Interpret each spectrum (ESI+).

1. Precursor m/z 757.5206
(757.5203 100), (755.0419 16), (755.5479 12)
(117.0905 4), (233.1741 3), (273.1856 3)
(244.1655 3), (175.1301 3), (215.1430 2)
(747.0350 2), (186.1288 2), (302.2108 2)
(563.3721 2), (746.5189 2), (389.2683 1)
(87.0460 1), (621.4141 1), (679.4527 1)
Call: Best ion formula, uncertain: C41H75NO9P+. The selected precursor is its M+1 isotope peak. It comes off at 8.4 min.

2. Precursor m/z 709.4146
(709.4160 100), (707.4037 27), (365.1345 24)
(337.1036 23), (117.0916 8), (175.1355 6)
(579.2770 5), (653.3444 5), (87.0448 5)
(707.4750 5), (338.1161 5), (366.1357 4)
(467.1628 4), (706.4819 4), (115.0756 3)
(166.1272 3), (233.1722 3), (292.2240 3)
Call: Small ions: 117.0916 C6H13O2+, 115.0756 C6H11O2+, 87.0448 C4H7O2+. It comes off at 8.3 min.

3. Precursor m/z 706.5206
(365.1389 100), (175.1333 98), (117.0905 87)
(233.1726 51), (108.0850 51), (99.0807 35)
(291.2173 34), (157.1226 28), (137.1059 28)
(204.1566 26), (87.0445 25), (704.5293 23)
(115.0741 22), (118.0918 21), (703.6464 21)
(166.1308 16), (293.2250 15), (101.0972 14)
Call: Small ions: 157.1226 C9H17O2+, 99.0807 C6H11O+, 87.0445 C4H7O2+. It comes off at 8.2 min.

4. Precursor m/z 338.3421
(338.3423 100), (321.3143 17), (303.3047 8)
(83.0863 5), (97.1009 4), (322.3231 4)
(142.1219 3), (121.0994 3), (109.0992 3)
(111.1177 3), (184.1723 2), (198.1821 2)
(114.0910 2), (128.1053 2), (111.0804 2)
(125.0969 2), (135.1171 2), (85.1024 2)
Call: A weak lead: FA 22:1 amide, C22H43NO, [M+H]+. Estimated probability 0.50. It comes off at 8.3 min.
Peak formulas, by exact mass: 338.3423 precursor; 321.3143 C22H41O+ loss of NH3; 303.3047 C22H39+ loss of H2O + NH3; 142.1219 C8H16NO+ loss of C14H28; 135.1171 C10H15+; 125.0969 C8H13O+; 114.0910 C6H12NO+; 111.1177 C8H15+; 111.0804 C7H11O+; 97.1009 C7H13+; 83.0863 C6H11+

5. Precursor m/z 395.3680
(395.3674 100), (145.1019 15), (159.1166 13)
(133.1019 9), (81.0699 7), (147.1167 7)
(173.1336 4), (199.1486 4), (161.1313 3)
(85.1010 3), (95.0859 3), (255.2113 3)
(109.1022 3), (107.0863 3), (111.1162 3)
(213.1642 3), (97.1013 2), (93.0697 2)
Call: Best ion formula, uncertain: C29H47+. Class: Steroids and steroid derivatives. Estimated probability 0.88. It comes off at 8.4 min.
Peak formulas, by exact mass: 395.3674 precursor; 255.2113 C19H27+ loss of C10H20; 213.1642 C16H21+ loss of C13H26; 199.1486 C15H19+ loss of C14H28; 159.1166 C12H15+; 147.1167 C11H15+; 145.1019 C11H13+; 133.1019 C10H13+; 111.1162 C8H15+; 109.1022 C8H13+; 107.0863 C8H11+; 97.1013 C7H13+; 95.0859 C7H11+; 93.0697 C7H9+; 85.1010 C6H13+; 81.0699 C6H9+
Possible structures (probability): Ikshusterol, CCC(CCC(C)C1CCC2C3C(O)C=C4CC(O)CCC4(C)C3CCC12C)C(C)C as [M+H-2H2O]+: 0.19; Stigmast-4-ene-3,6-diol, CCC(CCC(C)C1CCC2C3CC(O)C4=CC(O)CCC4(C)C3CCC12C)C(C)C as [M+H-2H2O]+: 0.04; CCC(CCC(C)C1CCC2C3C=CC4=CC=CCC4(C)C3CCC12C)C(C)C as [M+H]+: 0.04; other: 0.73

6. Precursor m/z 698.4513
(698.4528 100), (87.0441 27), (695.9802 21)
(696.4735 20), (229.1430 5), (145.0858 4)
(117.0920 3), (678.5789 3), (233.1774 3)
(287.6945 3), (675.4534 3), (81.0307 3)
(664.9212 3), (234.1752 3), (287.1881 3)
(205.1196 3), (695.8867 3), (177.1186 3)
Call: Small ions: 145.0858 C7H13O3+, 87.0441 C4H7O2+. It comes off at 8.4 min.

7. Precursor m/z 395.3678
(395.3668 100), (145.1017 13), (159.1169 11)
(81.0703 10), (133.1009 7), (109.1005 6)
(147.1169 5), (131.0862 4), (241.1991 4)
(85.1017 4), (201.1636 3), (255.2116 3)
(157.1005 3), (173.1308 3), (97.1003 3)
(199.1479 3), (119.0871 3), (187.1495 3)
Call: Best ion formula, uncertain: C29H47+. Class: Steroids and steroid derivatives. Estimated probability 0.88. It comes off at 8.3 min.
Peak formulas, by exact mass: 395.3668 precursor; 255.2116 C19H27+ loss of C10H20; 201.1636 C15H21+ loss of C14H26; 199.1479 C15H19+ loss of C14H28; 159.1169 C12H15+; 157.1005 C12H13+; 147.1169 C11H15+; 145.1017 C11H13+; 133.1009 C10H13+; 131.0862 C10H11+; 109.1005 C8H13+; 97.1003 C7H13+; 85.1017 C6H13+; 81.0703 C6H9+
Possible structures (probability): Ikshusterol, CCC(CCC(C)C1CCC2C3C(O)C=C4CC(O)CCC4(C)C3CCC12C)C(C)C as [M+H-2H2O]+: 0.19; Stigmast-4-ene-3,6-diol, CCC(CCC(C)C1CCC2C3CC(O)C4=CC(O)CCC4(C)C3CCC12C)C(C)C as [M+H-2H2O]+: 0.04; CCC(CCC(C)C1CCC2C3C=CC4=CC=CCC4(C)C3CCC12C)C(C)C as [M+H]+: 0.04; other: 0.73

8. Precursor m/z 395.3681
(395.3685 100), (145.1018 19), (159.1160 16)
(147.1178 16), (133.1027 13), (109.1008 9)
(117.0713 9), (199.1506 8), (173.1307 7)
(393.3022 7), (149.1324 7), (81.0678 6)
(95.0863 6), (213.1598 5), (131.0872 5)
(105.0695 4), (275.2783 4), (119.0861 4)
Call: Best ion formula, uncertain: C29H47+. This scan alone may not settle the call. It comes off at 8.3 min.

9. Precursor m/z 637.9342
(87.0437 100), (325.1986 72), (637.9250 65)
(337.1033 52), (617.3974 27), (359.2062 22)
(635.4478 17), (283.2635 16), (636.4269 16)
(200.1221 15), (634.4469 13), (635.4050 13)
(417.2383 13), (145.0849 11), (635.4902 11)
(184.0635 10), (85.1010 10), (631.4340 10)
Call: Small ions: 87.0437 C4H7O2+, 85.1010 C6H13+. It comes off at 8.1 min.

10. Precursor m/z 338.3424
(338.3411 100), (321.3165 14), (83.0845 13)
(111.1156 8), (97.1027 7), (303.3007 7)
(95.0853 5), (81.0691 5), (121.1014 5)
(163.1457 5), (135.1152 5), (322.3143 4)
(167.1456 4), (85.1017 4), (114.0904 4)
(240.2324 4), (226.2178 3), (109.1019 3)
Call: Composition C22H44NO+; not identified further. This scan alone may not settle the call. It comes off at 8.3 min.

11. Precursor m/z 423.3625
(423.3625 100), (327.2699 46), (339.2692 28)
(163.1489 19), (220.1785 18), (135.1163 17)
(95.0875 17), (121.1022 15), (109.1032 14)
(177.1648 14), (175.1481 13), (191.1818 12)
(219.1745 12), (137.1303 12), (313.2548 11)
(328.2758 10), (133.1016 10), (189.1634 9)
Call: Ion C30H47O+, likely [M+H]+ of C30H46O; structure open. Estimated probability 0.79. It comes off at 8.3 min.
Peak formulas, by exact mass: 423.3625 precursor; 339.2692 C24H35O+ loss of C6H12; 327.2699 C23H35O+ loss of C7H12; 219.1745 C15H23O+; 189.1634 C14H21+; 175.1481 C13H19+; 163.1489 C12H19+; 135.1163 C10H15+; 133.1016 C10H13+

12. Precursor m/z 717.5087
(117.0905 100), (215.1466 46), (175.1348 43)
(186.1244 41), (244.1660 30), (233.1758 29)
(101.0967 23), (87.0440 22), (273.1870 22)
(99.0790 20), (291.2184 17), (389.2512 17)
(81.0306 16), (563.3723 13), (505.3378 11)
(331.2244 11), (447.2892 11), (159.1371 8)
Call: Small ions: 101.0967 C6H13O+, 87.0440 C4H7O2+. It comes off at 8.2 min.

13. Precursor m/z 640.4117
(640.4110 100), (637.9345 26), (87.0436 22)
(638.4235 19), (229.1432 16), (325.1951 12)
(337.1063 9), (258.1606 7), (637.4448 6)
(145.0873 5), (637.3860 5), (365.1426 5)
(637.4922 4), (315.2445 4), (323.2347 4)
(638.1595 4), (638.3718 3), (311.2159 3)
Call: Small ions: 87.0436 C4H7O2+. It comes off at 8.1 min.

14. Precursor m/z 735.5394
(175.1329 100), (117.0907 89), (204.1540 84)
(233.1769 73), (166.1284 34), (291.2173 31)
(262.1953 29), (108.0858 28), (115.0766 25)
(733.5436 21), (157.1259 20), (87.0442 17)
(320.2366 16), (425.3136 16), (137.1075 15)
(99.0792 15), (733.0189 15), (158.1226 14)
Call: Small ions: 137.1075 C8H13N2+, 87.0442 C4H7O2+. It comes off at 8.4 min.

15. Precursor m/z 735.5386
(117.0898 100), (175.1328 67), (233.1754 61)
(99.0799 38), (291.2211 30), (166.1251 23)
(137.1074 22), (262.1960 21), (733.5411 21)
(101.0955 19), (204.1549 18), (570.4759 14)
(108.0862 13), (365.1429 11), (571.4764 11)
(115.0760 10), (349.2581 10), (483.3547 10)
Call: Small ions: 137.1074 C8H13N2+, 115.0760 C6H11O2+. It comes off at 8.4 min.

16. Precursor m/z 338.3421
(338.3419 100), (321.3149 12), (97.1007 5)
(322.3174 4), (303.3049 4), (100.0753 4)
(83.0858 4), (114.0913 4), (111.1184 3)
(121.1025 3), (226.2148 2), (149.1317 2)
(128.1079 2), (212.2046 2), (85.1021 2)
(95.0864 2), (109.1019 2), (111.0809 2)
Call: A weak lead: FA 22:1 amide, C22H43NO, [M+H]+. Estimated probability 0.50. It comes off at 8.3 min.
Peak formulas, by exact mass: 338.3419 precursor; 321.3149 C22H41O+ loss of NH3; 303.3049 C22H39+ loss of H2O + NH3; 149.1317 C11H17+ loss of C11H27NO; 128.1079 C7H14NO+; 114.0913 C6H12NO+; 111.0809 C7H11O+; 109.1019 C8H13+; 100.0753 C5H10NO+; 97.1007 C7H13+; 95.0864 C7H11+; 85.1021 C6H13+; 83.0858 C6H11+

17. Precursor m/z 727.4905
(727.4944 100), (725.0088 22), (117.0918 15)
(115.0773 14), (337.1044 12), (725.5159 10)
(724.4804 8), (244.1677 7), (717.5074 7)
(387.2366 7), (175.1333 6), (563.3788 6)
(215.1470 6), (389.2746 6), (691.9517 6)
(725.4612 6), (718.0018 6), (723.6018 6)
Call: Unassigned. It comes off at 8.3 min.

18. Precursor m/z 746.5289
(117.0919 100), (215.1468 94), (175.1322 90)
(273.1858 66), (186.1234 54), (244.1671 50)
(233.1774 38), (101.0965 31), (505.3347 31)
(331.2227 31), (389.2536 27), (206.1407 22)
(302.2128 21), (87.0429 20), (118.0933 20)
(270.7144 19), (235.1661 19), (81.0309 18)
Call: Small ions: 101.0965 C6H13O+. It comes off at 8.4 min.

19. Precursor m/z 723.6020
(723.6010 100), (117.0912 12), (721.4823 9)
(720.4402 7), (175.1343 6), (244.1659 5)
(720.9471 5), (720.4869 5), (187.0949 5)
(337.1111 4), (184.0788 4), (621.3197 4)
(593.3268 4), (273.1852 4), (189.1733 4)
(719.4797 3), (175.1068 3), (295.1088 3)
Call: Best ion formula, uncertain: C44H80N2NaO4+. Another ion of the same compound would help confirm this. It comes off at 8.1 min.

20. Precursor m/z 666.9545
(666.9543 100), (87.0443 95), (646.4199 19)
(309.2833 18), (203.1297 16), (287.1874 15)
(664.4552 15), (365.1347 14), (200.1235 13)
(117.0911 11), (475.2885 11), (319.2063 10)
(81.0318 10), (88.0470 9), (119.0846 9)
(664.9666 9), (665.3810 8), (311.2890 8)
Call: Small ions: 117.0911 C6H13O2+, 87.0443 C4H7O2+. It comes off at 8.3 min.

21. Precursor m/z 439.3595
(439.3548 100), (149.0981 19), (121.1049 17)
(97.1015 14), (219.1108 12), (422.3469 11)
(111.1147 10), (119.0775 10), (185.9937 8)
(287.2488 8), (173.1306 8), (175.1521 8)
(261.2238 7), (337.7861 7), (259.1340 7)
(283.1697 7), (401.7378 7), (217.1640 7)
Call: Best ion formula, uncertain: C30H47O2+. This scan alone may not settle the call. It comes off at 8.2 min.

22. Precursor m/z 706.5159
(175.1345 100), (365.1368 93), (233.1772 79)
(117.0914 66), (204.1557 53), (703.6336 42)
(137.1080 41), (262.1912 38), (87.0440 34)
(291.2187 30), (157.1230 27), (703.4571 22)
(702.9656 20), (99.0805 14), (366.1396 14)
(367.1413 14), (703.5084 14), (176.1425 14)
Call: Small ions: 157.1230 C9H17O2+, 137.1080 C8H13N2+, 117.0914 C6H13O2+, 99.0805 C6H11O+, 87.0440 C4H7O2+. It comes off at 8.2 min.

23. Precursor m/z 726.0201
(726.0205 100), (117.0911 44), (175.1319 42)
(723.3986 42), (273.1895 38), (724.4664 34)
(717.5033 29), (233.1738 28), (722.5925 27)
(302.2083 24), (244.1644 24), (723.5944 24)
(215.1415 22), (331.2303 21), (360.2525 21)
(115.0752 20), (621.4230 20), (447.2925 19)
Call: Small ions: 117.0911 C6H13O2+. It comes off at 8.2 min.

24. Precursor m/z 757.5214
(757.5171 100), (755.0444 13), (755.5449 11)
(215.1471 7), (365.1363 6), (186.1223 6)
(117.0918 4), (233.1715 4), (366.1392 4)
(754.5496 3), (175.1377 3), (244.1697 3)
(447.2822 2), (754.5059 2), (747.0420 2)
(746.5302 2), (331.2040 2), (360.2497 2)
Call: Small ions: 117.0918 C6H13O2+. It comes off at 8.3 min.

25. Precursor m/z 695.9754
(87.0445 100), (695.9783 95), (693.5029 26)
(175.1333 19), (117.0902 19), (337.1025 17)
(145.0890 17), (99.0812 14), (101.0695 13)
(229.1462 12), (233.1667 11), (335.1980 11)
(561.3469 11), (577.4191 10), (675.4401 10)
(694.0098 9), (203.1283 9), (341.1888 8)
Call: Small ions: 99.0812 C6H11O+, 87.0445 C4H7O2+. It comes off at 8.4 min.

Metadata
Sample origin: Homo sapiens
Acquired on: maXis
Preparation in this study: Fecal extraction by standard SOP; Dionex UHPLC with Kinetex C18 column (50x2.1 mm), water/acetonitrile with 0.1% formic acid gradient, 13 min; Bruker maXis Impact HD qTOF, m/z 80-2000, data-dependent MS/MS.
Material: feces
Title: Danone fermentation study
